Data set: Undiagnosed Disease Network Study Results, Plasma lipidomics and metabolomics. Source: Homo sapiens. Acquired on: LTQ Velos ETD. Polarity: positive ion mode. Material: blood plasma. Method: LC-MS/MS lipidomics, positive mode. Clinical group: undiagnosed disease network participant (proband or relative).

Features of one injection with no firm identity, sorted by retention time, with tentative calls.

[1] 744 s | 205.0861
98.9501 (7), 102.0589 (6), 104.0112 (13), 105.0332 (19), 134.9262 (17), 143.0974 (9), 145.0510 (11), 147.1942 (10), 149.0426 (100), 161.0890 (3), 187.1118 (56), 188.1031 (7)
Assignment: Tentative composition C12H13O3+. This scan alone may not settle the call. Much of the strong signal is not assigned to this ion.

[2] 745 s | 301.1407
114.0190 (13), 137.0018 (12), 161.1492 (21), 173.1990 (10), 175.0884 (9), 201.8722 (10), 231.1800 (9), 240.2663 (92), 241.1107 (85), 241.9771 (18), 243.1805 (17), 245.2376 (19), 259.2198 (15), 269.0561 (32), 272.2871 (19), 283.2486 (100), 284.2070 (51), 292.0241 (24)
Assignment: Ion formula C16H22NaO4+; adduct and structure open. This ion alone may not settle the call. Much of the strong signal is not assigned to this ion.

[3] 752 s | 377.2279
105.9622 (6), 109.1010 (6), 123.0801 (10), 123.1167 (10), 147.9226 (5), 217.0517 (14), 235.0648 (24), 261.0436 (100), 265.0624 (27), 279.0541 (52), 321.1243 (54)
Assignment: By mass alone: 123.1167 C9H15+, 123.0801 C8H11O+, 109.1010 C8H13+.

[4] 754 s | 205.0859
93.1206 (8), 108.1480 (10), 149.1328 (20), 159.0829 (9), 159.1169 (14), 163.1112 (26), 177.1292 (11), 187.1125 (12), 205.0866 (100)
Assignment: Tentative composition C12H13O3+. This scan alone may not settle the call.

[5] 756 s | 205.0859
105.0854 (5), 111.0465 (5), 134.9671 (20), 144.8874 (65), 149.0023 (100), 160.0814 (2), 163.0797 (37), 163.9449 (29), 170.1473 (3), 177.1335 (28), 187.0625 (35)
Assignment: Tentative composition C12H13O3+. This scan alone may not settle the call. Much of the strong signal is not assigned to this ion.

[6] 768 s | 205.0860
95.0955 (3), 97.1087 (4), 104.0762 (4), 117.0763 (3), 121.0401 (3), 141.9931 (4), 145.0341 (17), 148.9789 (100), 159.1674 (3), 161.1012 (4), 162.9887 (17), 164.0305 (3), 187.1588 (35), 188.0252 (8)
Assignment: Tentative composition C12H13O3+. This scan alone may not settle the call. Much of the strong signal is not assigned to this ion.

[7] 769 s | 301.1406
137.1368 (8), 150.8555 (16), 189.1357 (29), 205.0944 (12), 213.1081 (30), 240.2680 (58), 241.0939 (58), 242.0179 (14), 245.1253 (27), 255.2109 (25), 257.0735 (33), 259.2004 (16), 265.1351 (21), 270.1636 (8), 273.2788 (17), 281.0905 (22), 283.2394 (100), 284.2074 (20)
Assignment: Tentative composition C16H22NaO4+. This scan alone may not settle the call. Much of the strong signal is not assigned to this ion.

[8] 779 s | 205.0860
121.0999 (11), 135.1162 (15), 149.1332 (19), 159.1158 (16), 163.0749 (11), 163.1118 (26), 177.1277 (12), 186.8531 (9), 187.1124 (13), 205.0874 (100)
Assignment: Tentative composition C12H13O3+. This scan alone may not settle the call.

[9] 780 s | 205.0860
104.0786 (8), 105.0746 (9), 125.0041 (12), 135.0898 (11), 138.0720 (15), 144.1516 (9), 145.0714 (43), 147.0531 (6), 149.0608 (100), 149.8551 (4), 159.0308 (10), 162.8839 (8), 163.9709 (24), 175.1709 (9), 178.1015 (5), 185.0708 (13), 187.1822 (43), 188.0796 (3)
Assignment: Tentative composition C12H13O3+. This scan alone may not settle the call. Much of the strong signal is not assigned to this ion.

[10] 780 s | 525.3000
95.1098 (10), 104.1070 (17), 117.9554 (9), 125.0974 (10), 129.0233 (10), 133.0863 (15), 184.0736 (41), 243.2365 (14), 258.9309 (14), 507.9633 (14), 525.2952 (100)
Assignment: By mass alone: 133.0863 C6H13O3+, 104.1070 C5H14NO+.

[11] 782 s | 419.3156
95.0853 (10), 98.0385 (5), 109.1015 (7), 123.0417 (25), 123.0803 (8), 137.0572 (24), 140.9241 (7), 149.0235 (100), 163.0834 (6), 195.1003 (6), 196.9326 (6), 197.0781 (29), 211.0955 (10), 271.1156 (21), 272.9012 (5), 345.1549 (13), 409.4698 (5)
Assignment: Ion formula C26H43O4+; adduct and structure open. This scan alone may not settle the call.

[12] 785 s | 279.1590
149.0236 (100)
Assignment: Tentatively Dibutyl phthalate, CCCCOC(=O)c1ccccc1C(=O)OCCCC or a related isomer (C16H22O4, [M+H]+). Likely class: Benzene and substituted derivatives.
Annotated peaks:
- 149.0236 C8H5O3+
Structure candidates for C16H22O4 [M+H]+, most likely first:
- Dibutyl phthalate, CCCCOC(=O)c1ccccc1C(=O)OCCCC: 0.52
- Diisobutyl phthalate, CC(C)COC(=O)c1ccccc1C(=O)OCC(C)C: 0.07
- MEHP, CCCCC(CC)COC(=O)c1ccccc1C(=O)O: 0.05
- something else: 0.36

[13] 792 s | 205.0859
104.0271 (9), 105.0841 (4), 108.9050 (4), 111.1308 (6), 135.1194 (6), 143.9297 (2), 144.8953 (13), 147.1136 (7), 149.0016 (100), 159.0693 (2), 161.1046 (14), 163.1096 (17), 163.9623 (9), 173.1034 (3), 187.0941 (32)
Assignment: Tentative composition C12H13O3+. This scan alone may not settle the call. Much of the strong signal is not assigned to this ion.

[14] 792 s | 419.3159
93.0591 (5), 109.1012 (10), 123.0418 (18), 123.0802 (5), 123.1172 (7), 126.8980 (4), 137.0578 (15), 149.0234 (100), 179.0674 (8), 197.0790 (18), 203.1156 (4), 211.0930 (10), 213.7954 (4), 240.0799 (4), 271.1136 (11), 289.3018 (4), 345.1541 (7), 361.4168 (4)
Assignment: C26H43O4+; most likely C26H42O4 as [M+H]+. No structure assigned. Likely class: Benzene and substituted derivatives. This scan alone may not settle the call.
Annotated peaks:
- 109.1012 C8H13+
- 123.0802 C8H11O+
- 123.1172 C9H15+
- 149.0234 C8H5O3+
Structure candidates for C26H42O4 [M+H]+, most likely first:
- Diisononyl phthalate, CC(C)CCCCCCOC(=O)c1ccccc1C(=O)OCCCCCCC(C)C: 0.18
- Dinonyl phthalate, CCCCCCCCCOC(=O)c1ccccc1C(=O)OCCCCCCCCC: 0.06
- 2-(16-methylheptadecoxycarbonyl)benzoic acid, CC(C)CCCCCCCCCCCCCCCOC(=O)c1ccccc1C(=O)O: 0.05
- Octyl decyl phthalate, CCCCCCCCCCOC(=O)c1ccccc1C(=O)OCCCCCCCC: 0.04
- 2-octadecoxycarbonylbenzoic acid, CCCCCCCCCCCCCCCCCCOC(=O)c1ccccc1C(=O)O: 0.03
- something else: 0.64

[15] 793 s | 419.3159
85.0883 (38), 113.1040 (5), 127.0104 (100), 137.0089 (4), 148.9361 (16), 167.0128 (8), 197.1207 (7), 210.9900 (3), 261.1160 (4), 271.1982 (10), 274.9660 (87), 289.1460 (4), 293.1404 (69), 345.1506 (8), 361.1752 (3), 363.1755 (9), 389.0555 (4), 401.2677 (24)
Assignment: Ion formula C26H43O4+; adduct and structure open. This scan alone may not settle the call. Much of the strong signal is not assigned to this ion.
